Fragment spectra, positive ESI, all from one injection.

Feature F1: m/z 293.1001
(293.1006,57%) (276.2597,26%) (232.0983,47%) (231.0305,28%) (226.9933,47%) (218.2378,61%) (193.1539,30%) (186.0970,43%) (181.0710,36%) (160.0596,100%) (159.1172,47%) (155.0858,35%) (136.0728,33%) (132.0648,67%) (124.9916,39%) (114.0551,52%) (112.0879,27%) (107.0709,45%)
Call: The ion is C10H17N2O8+. A better scan would help confirm this. Eluted at 89 s.

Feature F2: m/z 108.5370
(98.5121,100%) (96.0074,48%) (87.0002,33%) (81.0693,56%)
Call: Reads as inorganic or metal-containing ion. A better scan would help confirm this. (p = 0.73). Eluted at 90 s.

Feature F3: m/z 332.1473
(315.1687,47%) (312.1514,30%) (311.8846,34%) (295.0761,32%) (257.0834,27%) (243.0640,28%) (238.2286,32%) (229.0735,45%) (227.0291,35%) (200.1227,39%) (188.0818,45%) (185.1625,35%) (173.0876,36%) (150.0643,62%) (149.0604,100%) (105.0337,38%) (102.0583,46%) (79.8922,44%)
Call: Ion formula probably C18H22NO5+. A better scan would help confirm this. Much of the strong signal is not assigned to this ion. Eluted at 91 s.

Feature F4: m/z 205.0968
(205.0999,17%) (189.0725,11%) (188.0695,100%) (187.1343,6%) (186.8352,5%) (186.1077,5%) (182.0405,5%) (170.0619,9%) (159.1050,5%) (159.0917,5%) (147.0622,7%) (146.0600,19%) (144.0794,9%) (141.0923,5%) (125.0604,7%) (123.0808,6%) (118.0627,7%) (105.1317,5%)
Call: Neutral losses: NH3 to 188.0695. Likely Tryptophan, NC(Cc1c[nH]c2ccccc12)C(=O)O (C11H12N2O2, [M+H]+). Likely class: Indoles and derivatives. A better scan would help confirm this. (p = 0.87). Eluted at 92 s.
Ranked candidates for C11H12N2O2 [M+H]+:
  0.87 Tryptophan, NC(Cc1c[nH]c2ccccc12)C(=O)O
  0.13 none of these

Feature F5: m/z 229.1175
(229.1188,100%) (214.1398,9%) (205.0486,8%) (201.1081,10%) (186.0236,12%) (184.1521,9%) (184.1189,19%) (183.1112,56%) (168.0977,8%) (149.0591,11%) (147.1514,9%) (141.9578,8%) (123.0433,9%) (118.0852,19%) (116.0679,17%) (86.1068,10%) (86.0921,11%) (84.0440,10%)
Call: Neutral losses: CH2O2 to 183.1112. Tentatively Pyroglutamylvaline, CC(C)C(NC(=O)C1CCC(=O)N1)C(=O)O or a related isomer (C10H16N2O4, [M+H]+). Eluted at 94 s.

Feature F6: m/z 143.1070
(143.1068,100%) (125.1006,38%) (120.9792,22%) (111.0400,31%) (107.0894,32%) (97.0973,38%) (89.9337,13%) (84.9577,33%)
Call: The ion is C8H15O2+. A better scan would help confirm this. Eluted at 95 s.

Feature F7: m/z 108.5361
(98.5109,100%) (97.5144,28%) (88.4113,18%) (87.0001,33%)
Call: Reads as inorganic or metal-containing ion. A better scan would help confirm this. (p = 0.59). Eluted at 96 s.

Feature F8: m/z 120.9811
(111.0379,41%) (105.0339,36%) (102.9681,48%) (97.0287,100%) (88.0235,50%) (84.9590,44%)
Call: Reads as inorganic or metal-containing ion. A better scan would help confirm this. (p = 0.72). Eluted at 97 s.

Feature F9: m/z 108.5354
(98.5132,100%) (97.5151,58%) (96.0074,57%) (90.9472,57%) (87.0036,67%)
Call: Reads as inorganic or metal-containing ion. A better scan would help confirm this. (p = 0.73). Eluted at 98 s.

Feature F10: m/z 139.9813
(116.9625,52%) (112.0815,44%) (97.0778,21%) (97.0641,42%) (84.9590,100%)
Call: Reads as inorganic or metal-containing ion. A better scan would help confirm this. (p = 0.77). Eluted at 100 s.

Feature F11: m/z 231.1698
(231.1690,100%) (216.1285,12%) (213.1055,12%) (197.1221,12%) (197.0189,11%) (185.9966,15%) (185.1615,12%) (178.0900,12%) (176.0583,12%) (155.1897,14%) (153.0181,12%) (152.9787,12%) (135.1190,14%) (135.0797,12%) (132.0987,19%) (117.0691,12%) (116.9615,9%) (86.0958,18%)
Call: Ion formula probably C11H23N2O3+. This spectrum alone may not be enough to confirm it. Eluted at 106 s.

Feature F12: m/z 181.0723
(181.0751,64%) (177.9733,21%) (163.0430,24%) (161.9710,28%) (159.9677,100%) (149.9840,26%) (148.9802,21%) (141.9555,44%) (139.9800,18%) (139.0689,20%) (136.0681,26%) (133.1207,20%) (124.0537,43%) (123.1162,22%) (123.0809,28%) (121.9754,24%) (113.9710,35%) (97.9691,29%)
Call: Reads as inorganic or metal-containing ion. A better scan would help confirm this. (p = 0.75). Eluted at 106 s.

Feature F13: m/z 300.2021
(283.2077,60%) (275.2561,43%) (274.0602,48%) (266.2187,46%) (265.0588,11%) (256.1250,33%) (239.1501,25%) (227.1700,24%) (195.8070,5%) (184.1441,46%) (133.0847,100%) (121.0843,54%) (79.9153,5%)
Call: The ion is C12H30NO7+. A better scan would help confirm this. Much of the strong signal is not assigned to this ion. Eluted at 106 s.

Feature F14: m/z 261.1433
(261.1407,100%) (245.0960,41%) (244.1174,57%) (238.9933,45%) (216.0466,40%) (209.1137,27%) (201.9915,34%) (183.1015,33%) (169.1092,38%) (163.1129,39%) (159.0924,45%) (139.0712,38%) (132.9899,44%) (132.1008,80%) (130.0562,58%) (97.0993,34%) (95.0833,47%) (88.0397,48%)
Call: Neutral losses: NH3 to 244.1174, C5H7NO3 to 132.1008. Fragments with one fitting formula: 88.0397 C3H6NO2+. Eluted at 107 s.

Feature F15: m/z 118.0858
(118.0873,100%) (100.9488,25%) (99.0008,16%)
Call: Ion formula probably C5H12NO2+. A better scan would help confirm this. Eluted at 108 s.

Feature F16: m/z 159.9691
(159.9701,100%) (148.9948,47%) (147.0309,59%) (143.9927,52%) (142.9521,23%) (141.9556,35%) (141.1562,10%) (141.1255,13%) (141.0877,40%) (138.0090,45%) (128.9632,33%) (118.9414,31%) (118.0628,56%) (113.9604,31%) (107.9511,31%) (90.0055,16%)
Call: Ion formula probably C4H2NO4S+. A better scan would help confirm this. Much of the strong signal is not assigned to this ion. Eluted at 111 s.

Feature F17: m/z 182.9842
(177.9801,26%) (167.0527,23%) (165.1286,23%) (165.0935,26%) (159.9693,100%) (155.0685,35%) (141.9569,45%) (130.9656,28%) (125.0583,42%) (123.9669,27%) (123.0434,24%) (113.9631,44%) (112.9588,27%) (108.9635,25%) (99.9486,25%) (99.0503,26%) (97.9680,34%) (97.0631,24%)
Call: Reads as inorganic or metal-containing ion. A better scan would help confirm this. (p = 0.78). Eluted at 112 s.

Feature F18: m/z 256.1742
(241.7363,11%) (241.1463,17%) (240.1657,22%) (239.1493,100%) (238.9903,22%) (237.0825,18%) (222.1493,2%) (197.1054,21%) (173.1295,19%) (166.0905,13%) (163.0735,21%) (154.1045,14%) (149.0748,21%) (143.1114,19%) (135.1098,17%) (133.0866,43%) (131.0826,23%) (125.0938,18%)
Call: The ion is C10H26NO6+. A better scan would help confirm this. Much of the strong signal is not assigned to this ion. Eluted at 114 s.

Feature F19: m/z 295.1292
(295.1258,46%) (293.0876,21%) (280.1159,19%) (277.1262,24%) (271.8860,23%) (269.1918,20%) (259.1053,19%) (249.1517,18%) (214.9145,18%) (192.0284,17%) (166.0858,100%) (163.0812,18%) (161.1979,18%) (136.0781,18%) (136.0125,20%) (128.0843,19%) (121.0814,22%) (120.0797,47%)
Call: Neutral losses: C5H7NO3 to 166.0858. [M+H]+ of C14H18N2O5; best candidate, uncertain: Glutamylphenylalanine, NC(CCC(=O)NC(Cc1ccccc1)C(=O)O)C(=O)O. Eluted at 120 s.

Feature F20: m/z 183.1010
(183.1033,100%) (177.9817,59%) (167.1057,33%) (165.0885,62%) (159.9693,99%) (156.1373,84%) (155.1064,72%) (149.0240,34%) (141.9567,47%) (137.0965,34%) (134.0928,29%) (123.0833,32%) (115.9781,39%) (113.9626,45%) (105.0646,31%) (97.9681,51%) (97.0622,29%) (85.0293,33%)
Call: Neutral losses: CO to 155.1064, CH2O2 to 137.0965. Fragments with one fitting formula: 85.0293 C4H5O2+. Eluted at 121 s.

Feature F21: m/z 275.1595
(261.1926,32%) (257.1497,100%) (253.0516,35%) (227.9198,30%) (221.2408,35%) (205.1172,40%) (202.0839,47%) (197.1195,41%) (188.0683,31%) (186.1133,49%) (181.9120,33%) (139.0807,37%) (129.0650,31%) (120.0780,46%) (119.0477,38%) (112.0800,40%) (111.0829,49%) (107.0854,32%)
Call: Neutral losses: H2O to 257.1497. Ion formula probably C12H23N2O5+. A better scan would help confirm this. Eluted at 123 s.

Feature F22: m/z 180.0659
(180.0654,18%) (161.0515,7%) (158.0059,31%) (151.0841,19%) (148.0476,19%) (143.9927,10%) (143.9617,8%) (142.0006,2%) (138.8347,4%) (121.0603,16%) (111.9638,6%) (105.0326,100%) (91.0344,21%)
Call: Neutral losses: C2H5NO2 to 105.0326. Ion formula probably C9H10NO3+. Eluted at 123 s.

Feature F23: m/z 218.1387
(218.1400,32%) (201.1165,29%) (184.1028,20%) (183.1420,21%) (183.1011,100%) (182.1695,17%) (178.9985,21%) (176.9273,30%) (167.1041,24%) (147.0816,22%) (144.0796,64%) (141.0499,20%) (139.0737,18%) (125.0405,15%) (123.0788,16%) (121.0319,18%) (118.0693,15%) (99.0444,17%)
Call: Neutral losses: H2O + NH3 to 183.1011. The ion is C10H20NO4+. Much of the strong signal is not assigned to this ion. Eluted at 125 s.

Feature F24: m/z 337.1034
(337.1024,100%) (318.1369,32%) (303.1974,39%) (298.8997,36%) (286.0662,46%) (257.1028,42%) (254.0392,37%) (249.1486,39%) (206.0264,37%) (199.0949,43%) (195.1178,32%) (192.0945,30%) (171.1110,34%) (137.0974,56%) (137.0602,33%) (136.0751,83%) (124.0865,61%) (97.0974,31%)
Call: Ion formula probably C18H18NaO5+. Another ion of the same compound would help confirm this. Much of the strong signal is not assigned to this ion. Eluted at 126 s.

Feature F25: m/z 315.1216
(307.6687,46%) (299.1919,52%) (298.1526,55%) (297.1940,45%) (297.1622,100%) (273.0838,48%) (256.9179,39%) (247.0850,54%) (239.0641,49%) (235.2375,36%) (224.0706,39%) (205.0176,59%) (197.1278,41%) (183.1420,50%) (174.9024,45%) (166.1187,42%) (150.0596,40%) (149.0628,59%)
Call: Ion formula probably C18H19O5+. A better scan would help confirm this. Much of the strong signal is not assigned to this ion. Eluted at 126 s.

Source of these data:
Species: Homo sapiens
Instrument: maXis
Sample metadata: time: week 9; treatment: personal products resumed; clinical group: healthy; method: C18 positive ESI, maXis Q-TOF; material: skin swab, Face
Title: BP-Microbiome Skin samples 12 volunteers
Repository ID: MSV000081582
